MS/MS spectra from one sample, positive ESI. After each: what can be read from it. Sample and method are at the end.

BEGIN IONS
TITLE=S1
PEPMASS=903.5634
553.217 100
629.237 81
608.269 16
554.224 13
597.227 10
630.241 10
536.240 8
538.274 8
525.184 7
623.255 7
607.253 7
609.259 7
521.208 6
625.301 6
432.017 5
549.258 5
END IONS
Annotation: Tentative composition C55H75N4O7+. This scan alone may not settle the call. tR 11.7 min.

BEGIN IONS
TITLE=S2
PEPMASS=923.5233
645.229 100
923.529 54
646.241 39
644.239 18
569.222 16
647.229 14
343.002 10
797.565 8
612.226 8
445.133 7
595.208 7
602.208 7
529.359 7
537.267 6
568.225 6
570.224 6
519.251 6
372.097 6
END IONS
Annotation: Ion C55H72N4NaO7+, likely [M+Na]+ of C55H72N4O7; structure open. This scan alone may not settle the call. Estimated probability 0.73. tR 11.8 min.

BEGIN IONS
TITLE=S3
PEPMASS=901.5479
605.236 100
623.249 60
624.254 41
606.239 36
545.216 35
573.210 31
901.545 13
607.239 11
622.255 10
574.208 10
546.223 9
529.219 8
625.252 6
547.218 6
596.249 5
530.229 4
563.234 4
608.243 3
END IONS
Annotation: [M+H]+ of C55H72N4O7; a weak lead is C=Cc1c(C)c2cc3nc(c4c5[nH]c(cc6nc(cc1[nH]2)C(C=O)=C6CC)c(C)c5C(=O)C4(O)C(=O)OC)C(CCC(=O)OCC=C(C)CCCC(C)CCCC(C)CCCC(C)C)C3C or something close to it. Likely class: Tetrapyrroles and derivatives. Estimated probability 0.51. tR 11.8 min.
Chance of each structure for C55H72N4O7 [M+H]+: 0.51 C=Cc1c(C)c2cc3nc(c4c5[nH]c(cc6nc(cc1[nH]2)C(C=O)=C6CC)c(C)c5C(=O)C4(O)C(=O)OC)C(CCC(=O)OCC=C(C)CCCC(C)CCCC(C)CCCC(C)C)C3C | 0.49 something else

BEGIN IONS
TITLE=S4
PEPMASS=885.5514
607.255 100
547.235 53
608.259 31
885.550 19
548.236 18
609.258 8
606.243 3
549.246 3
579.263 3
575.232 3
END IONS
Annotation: Ion C55H73N4O6+, likely [M+H]+ of C55H72N4O6; structure open. Likely class: Tetrapyrroles and derivatives. Estimated probability 0.90. tR 12.1 min.
Chance of each structure for C55H72N4O6 [M+H]+: 0.30 C=CC1=C(C)C2=NC1=CC1=NC(=C(CC)C1=CO)C=c1[nH]c3c(c1C)C(=O)C(C(=O)OC)C=3C1=NC(=C2)C(C)C1CCC(=O)OCC=C(C)CCCC(C)CCCC(C)CCCC(C)C | 0.07 C=CC1=C(C)C2=NC1=CC1=NC(=CC3=NC4=C(C5=NC(=C2)C(C)C5CCC(=O)OCC=C(C)CCCC(C)CCCC(C)CCCC(C)C)C(O)(C(=O)OC)C(=O)C4=C3C)C(CC)=C1C | 0.04 C=CC1=C2C=C3N=C(C=c4[nH]c5c(c4C)C(=O)C(C(=O)OC)C=5C4=NC(=CC(=N2)C1=CO)C(C)C4CCC(=O)OCC=C(C)CCCC(C)CCCC(C)CCCC(C)C)C(CC)=C3C | 0.59 something else

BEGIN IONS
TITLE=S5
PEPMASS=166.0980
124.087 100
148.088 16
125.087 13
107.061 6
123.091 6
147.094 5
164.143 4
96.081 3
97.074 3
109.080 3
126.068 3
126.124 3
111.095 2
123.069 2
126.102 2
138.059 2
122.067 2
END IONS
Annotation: Neutral losses: H2O to 148.088, C2H2O to 124.087. Ion C8H12N3O+, likely [M+H]+ of C8H11N3O; structure open. This scan alone may not settle the call. Estimated probability 0.71. tR 12.2 min.

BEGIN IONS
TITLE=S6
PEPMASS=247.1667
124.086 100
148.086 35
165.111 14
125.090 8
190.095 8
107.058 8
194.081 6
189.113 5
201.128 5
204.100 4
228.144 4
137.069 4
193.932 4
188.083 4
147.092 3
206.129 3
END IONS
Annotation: The ion is C12H19N6+. This scan alone may not settle the call. Estimated probability 0.97. tR 12.2 min.

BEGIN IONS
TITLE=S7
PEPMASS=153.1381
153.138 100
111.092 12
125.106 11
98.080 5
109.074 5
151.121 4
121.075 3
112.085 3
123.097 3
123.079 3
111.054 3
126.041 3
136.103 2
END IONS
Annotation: Neutral losses: C2H4 to 125.106, C3H6 to 111.092. The ion is C9H17N2+. tR 12.2 min.

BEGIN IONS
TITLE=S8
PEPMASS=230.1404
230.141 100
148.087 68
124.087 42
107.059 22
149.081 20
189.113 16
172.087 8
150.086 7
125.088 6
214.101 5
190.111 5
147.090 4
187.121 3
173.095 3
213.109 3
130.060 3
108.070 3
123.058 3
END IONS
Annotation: The ion is C12H16N5+. Likely class: Diazines. This scan alone may not settle the call. Estimated probability 0.98. tR 12.3 min.

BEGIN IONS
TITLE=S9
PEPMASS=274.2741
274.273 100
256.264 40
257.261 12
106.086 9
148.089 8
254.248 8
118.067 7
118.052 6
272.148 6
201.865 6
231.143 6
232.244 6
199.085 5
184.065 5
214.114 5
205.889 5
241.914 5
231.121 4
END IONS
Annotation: Neutral losses: H2O to 256.264. Tentative composition C16H36NO2+. tR 12.3 min.

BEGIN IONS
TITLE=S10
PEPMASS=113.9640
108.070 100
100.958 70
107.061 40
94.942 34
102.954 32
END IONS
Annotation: Reads as inorganic or metal-containing ion. This scan alone may not settle the call. Estimated probability 0.78. tR 12.4 min.

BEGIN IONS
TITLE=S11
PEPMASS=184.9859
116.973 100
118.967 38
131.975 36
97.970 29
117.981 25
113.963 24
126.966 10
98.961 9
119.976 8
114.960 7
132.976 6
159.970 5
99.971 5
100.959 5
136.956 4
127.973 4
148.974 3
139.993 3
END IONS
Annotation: Reads as inorganic or metal-containing ion. This scan alone may not settle the call. Estimated probability 0.78. tR 12.5 min.

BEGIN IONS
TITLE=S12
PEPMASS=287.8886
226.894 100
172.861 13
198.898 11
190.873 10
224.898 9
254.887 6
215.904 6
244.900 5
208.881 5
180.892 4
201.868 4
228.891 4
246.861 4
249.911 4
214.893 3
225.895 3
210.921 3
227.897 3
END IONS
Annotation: Reads as inorganic or metal-containing ion. Estimated probability 0.80. tR 12.5 min.

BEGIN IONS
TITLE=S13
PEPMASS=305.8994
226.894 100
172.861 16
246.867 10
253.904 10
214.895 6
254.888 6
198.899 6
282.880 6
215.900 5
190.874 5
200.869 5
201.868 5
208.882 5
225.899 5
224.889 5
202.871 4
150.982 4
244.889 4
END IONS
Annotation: Reads as inorganic or metal-containing ion. Estimated probability 0.80. tR 12.5 min.

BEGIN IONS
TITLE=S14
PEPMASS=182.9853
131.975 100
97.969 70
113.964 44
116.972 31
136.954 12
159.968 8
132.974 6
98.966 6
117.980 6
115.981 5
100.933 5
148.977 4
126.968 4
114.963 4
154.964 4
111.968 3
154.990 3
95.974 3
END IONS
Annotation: Reads as inorganic or metal-containing ion. Estimated probability 0.80. tR 12.5 min.

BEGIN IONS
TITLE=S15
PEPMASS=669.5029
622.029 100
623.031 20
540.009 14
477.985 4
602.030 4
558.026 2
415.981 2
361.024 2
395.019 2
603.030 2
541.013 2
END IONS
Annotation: Reads as siloxane background ion. This scan alone may not settle the call. Estimated probability 0.93. tR 12.9 min.

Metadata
Organism or sample type: Atta texana
MS platform: maXis
Extract: dichloromethane-methanol (2:1)
Setting: fungus garden layer B
Method: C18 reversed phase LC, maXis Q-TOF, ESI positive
Material: fungus garden
Title: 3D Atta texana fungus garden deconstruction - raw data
